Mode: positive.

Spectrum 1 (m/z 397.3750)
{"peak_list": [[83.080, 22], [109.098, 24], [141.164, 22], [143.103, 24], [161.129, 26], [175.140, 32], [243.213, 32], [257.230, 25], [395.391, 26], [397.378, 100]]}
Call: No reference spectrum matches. Formula: undetermined. By mass alone: 141.164 C10H21+. Eluted at 8.2 min.

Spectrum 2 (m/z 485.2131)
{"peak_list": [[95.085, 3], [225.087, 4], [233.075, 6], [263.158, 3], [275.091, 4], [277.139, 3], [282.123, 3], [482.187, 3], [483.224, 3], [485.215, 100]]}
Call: Best ion formula, uncertain: C25H34NaO8+. Another ion of the same compound would help confirm this. Eluted at 3.6 min.

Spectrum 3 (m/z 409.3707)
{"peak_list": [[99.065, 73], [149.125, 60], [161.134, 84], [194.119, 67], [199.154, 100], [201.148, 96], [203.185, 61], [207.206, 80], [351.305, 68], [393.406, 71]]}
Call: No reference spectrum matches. Formula: undetermined. By mass alone: 99.065 C3H7N4+. Eluted at 9.2 min.

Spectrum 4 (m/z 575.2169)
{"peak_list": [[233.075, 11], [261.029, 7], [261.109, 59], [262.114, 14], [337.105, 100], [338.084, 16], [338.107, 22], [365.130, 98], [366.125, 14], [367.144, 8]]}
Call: Best ion formula, uncertain: C31H36NaO9+. A better scan would help confirm this. Eluted at 2.1 min.
Annotated peaks: 261.109: C13H18NaO4+

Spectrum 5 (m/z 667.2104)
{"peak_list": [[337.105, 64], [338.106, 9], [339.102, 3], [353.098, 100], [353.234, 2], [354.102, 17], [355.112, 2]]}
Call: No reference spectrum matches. Ranked ion formulas (unconfirmed): C27H39O19+ (score 0.23, explains 92%). Eluted at 4.6 min.

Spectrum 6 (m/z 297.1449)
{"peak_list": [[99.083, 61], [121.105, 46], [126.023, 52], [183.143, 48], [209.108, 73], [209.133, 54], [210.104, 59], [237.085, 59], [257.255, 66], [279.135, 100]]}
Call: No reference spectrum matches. Formula: undetermined. Losses from the precursor: H2O to 279.135. Eluted at 3.8 min.

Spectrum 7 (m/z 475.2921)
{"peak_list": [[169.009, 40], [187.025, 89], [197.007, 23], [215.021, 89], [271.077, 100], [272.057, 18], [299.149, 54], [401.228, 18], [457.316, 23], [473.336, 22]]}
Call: Ion formula C24H43O9+; adduct and structure open. A better scan would help confirm this. Eluted at 7.0 min.

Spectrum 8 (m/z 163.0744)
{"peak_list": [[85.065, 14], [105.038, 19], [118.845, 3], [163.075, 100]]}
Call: Best ion formula, uncertain: C10H11O2+. Eluted at 9.4 min.

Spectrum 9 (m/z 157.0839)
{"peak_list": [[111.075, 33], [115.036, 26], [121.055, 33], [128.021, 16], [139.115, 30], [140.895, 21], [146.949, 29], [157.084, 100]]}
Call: Best ion formula, uncertain: C8H13O3+. A better scan would help confirm this. Eluted at 1.7 min.

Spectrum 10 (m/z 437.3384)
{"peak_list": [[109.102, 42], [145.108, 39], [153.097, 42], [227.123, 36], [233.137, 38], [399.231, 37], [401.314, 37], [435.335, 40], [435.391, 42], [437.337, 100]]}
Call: Best ion formula, uncertain: C28H46NaO2+. Another ion of the same compound would help confirm this. Some main peaks are unassigned, so the spectrum may be mixed. Eluted at 8.4 min.

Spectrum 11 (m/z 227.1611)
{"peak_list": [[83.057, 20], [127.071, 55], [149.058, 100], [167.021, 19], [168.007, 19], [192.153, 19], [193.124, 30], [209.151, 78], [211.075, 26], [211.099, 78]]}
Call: Best ion formula, uncertain: C13H23O3+. A better scan would help confirm this. Some main peaks are unassigned, so the spectrum may be mixed. Eluted at 3.5 min.

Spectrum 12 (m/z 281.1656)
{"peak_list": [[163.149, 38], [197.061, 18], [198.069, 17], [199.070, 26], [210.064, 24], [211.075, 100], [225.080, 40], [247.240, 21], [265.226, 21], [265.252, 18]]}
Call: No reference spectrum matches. Formula: undetermined. By mass alone: 163.149 C12H19+. Eluted at 4.5 min.

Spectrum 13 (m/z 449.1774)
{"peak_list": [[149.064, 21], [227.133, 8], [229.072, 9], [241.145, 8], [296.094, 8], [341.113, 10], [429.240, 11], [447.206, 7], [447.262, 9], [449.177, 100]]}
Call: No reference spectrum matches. Formula: undetermined. Eluted at 4.5 min.

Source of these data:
Organism: Homo sapiens
MS platform: maXis
Material: skin swab
Clinical group: deceased
Extract: 80% methanol
Method: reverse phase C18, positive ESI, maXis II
Treatment: decomposition of donor body outdoors
Title: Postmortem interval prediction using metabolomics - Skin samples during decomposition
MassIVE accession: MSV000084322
